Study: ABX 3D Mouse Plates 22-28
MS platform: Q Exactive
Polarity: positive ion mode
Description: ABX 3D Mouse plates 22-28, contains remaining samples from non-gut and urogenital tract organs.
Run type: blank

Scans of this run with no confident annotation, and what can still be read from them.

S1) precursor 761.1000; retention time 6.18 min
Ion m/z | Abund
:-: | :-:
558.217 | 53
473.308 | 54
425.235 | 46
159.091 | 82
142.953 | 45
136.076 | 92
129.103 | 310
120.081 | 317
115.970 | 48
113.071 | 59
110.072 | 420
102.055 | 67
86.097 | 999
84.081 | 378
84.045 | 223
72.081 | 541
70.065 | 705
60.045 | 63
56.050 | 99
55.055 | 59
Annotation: Fragments with one fitting formula: 136.076 C8H10NO+, 129.103 C6H13N2O+, 120.081 C8H10N+, 113.071 C5H9N2O+, 110.072 C5H8N3+, 102.055 C4H8NO2+, 86.097 C5H12N+, 84.081 C5H10N+, 84.045 C4H6NO+, 72.081 C4H10N+, 70.065 C4H8N+, 60.045 C2H6NO+, 56.050 C3H6N+, 55.055 C4H7+. Possible markers: 120.081 (phenylalanine immonium), 110.072 (histidine immonium), 86.097 (leucine or isoleucine immonium).

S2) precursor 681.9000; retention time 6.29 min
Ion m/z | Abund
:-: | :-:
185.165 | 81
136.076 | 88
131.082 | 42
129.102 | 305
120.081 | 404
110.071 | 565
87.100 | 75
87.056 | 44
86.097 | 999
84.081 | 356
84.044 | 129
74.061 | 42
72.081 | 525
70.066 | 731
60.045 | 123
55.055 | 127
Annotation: Fragments with one fitting formula: 129.102 C6H13N2O+, 120.081 C8H10N+, 110.071 C5H8N3+, 86.097 C5H12N+, 84.081 C5H10N+, 84.044 C4H6NO+, 72.081 C4H10N+, 70.066 C4H8N+, 60.045 C2H6NO+, 55.055 C4H7+. Possible markers: 120.081 (phenylalanine immonium), 110.071 (histidine immonium), 86.097 (leucine or isoleucine immonium).

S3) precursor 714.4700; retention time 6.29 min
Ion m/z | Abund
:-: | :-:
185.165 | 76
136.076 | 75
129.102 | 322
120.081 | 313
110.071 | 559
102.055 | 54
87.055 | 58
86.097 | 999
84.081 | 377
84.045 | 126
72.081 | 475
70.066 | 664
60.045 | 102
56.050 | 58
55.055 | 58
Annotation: Formula candidates: C40H64N3O8+, score 0.08. Fragments with one fitting formula: 136.076 C8H10NO+, 129.102 C6H13N2O+, 120.081 C8H10N+, 110.071 C5H8N3+, 102.055 C4H8NO2+, 87.055 C3H7N2O+, 86.097 C5H12N+, 84.081 C5H10N+, 84.045 C4H6NO+, 72.081 C4H10N+, 70.066 C4H8N+, 60.045 C2H6NO+, 56.050 C3H6N+, 55.055 C4H7+. Possible markers: 120.081 (phenylalanine immonium), 110.071 (histidine immonium), 86.097 (leucine or isoleucine immonium).

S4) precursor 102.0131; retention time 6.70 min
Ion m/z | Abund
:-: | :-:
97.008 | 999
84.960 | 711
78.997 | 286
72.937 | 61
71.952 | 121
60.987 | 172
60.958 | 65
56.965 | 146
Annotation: Reads as inorganic or metal-containing ion. (p = 0.80)

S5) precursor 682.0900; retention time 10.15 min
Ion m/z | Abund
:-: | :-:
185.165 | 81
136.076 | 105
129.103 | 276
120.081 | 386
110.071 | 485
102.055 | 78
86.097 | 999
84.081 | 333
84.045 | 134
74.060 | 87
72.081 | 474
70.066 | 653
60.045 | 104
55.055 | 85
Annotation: Fragments with one fitting formula: 136.076 C8H10NO+, 129.103 C6H13N2O+, 120.081 C8H10N+, 110.071 C5H8N3+, 102.055 C4H8NO2+, 86.097 C5H12N+, 84.081 C5H10N+, 84.045 C4H6NO+, 74.060 C3H8NO+, 72.081 C4H10N+, 70.066 C4H8N+, 60.045 C2H6NO+, 55.055 C4H7+. Possible markers: 120.081 (phenylalanine immonium), 110.071 (histidine immonium), 86.097 (leucine or isoleucine immonium).

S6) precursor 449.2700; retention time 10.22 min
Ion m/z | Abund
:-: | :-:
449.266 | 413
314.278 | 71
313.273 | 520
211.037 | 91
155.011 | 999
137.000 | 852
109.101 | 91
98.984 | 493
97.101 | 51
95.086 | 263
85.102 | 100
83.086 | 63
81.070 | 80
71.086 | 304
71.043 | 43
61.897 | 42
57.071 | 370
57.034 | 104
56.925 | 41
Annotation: Fragments with one fitting formula: 109.101 C8H13+, 97.101 C7H13+, 95.086 C7H11+, 85.102 C6H13+, 83.086 C6H11+, 81.070 C6H9+, 71.086 C5H11+, 57.071 C4H9+, 57.034 C3H5O+.

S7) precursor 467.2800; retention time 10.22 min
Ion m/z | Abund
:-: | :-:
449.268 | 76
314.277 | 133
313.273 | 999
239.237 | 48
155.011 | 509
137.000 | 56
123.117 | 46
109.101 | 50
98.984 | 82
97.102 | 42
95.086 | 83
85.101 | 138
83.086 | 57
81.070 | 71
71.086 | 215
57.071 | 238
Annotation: Tentative composition C22H44O8P+. Likely class: Glycerophospholipids. (p = 0.68).
Peak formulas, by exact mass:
m/z 449.268 C22H42O7P+
m/z 313.273 C19H37O3+
m/z 239.237 C16H31O+
m/z 155.011 C3H8O5P+
m/z 137.000 C3H6O4P+
m/z 123.117 C9H15+
m/z 109.101 C8H13+
m/z 98.984 H4O4P+
m/z 97.102 C7H13+
m/z 95.086 C7H11+
m/z 85.101 C6H13+
m/z 83.086 C6H11+
m/z 81.070 C6H9+
m/z 71.086 C5H11+
m/z 57.071 C4H9+

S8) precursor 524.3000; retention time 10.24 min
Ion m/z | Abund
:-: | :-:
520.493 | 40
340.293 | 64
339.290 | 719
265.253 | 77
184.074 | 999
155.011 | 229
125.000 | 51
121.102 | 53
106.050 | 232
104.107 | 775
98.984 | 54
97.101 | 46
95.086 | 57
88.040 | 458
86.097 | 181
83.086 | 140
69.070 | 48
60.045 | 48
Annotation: Probably LPS 18:1, C24H46NO9P, as [M+H]+. (p = 0.90).
Peak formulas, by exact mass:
m/z 339.290 C21H39O3+
m/z 265.253 C18H33O+
m/z 184.074 C5H15NO4P+
m/z 155.011 C3H8O5P+
m/z 125.000 C2H6O4P+
m/z 121.102 C9H13+
m/z 106.050 C3H8NO3+
m/z 104.107 C5H14NO+
m/z 98.984 H4O4P+
m/z 97.101 C7H13+
m/z 95.086 C7H11+
m/z 88.040 C3H6NO2+
m/z 86.097 C5H12N+
m/z 83.086 C6H11+
m/z 69.070 C5H9+
m/z 60.045 C2H6NO+

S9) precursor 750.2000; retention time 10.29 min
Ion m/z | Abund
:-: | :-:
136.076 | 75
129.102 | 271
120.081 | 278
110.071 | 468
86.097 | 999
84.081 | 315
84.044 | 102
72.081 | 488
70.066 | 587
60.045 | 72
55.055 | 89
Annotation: Fragments with one fitting formula: 136.076 C8H10NO+, 129.102 C6H13N2O+, 120.081 C8H10N+, 110.071 C5H8N3+, 86.097 C5H12N+, 84.081 C5H10N+, 84.044 C4H6NO+, 72.081 C4H10N+, 70.066 C4H8N+, 60.045 C2H6NO+, 55.055 C4H7+. Possible markers: 120.081 (phenylalanine immonium), 110.071 (histidine immonium), 86.097 (leucine or isoleucine immonium).

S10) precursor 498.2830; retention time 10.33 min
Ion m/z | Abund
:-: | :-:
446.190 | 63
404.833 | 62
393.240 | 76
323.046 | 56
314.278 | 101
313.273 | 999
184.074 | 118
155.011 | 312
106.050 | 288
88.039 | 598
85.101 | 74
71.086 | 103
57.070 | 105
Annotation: A weak lead: LPS 16:0, C22H44NO9P, [M+H]+. (p = 0.54).
Peak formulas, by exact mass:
m/z 393.240 C19H38O6P+
m/z 313.273 C19H37O3+
m/z 184.074 C5H15NO4P+
m/z 155.011 C3H8O5P+
m/z 106.050 C3H8NO3+
m/z 88.039 C3H6NO2+
m/z 85.101 C6H13+
m/z 71.086 C5H11+
m/z 57.070 C4H9+

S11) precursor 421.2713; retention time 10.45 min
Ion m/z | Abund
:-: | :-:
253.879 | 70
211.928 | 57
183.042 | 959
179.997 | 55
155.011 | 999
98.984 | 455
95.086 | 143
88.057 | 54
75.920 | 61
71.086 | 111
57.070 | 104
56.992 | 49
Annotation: Tentative composition C21H42O6P+. (p = 0.58).
Peak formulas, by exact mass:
m/z 183.042 C5H12O5P+
m/z 155.011 C3H8O5P+
m/z 98.984 H4O4P+
m/z 95.086 C7H11+
m/z 71.086 C5H11+
m/z 57.070 C4H9+

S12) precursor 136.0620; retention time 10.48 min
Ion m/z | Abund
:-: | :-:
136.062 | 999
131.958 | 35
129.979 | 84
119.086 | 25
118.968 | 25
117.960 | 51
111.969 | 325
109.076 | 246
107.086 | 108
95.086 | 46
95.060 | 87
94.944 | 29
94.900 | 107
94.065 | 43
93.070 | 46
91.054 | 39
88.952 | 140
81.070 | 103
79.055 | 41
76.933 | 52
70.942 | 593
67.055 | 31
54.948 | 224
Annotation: Reads as inorganic or metal-containing ion. (p = 0.80)

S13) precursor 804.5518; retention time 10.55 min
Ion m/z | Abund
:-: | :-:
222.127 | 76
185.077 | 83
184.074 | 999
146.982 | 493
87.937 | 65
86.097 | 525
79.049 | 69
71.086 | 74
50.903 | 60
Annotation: Tentative composition C44H80NNaO8P+. Likely class: Glycerophospholipids. (p = 0.87).
Peak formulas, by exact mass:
m/z 146.982 C2H5NaO4P+
m/z 86.097 C5H12N+
m/z 71.086 C5H11+

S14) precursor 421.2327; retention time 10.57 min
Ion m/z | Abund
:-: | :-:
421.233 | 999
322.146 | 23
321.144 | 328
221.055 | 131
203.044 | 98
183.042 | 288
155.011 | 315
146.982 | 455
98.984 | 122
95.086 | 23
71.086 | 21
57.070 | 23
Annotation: Likely Tri(butoxyethyl)phosphate, CCCCOCCOP(=O)(OCCOCCCC)OCCOCCCC or a close isomer (C18H39O7P, [M+Na]+). Likely class: Organic phosphoric acids and derivatives. (p = 0.80).
Peak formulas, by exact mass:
m/z 421.233 C18H39NaO7P+ precursor
m/z 321.144 C12H27NaO6P+
m/z 221.055 C6H15NaO5P+
m/z 203.044 C6H13NaO4P+
m/z 146.982 C2H5NaO4P+
m/z 95.086 C7H11+
m/z 71.086 C5H11+
m/z 57.070 C4H9+
Chance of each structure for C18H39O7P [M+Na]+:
Tri(butoxyethyl)phosphate, CCCCOCCOP(=O)(OCCOCCCC)OCCOCCCC 0.42
tris[2-(2-methylpropoxy)ethyl] phosphate, CC(C)COCCOP(=O)(OCCOCC(C)C)OCCOCC(C)C 0.03
other 0.55

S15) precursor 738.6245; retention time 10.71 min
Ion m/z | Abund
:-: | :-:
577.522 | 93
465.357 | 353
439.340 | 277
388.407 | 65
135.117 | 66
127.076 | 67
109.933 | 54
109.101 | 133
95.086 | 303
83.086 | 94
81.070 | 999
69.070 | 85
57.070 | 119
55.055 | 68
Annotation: Tentative composition C44H84NO7+.
Peak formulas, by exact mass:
m/z 577.522 C37H69O4+
m/z 465.357 C28H49O5+
m/z 135.117 C10H15+
m/z 127.076 C7H11O2+
m/z 109.101 C8H13+
m/z 95.086 C7H11+
m/z 83.086 C6H11+
m/z 81.070 C6H9+
m/z 69.070 C5H9+
m/z 57.070 C4H9+
m/z 55.055 C4H7+
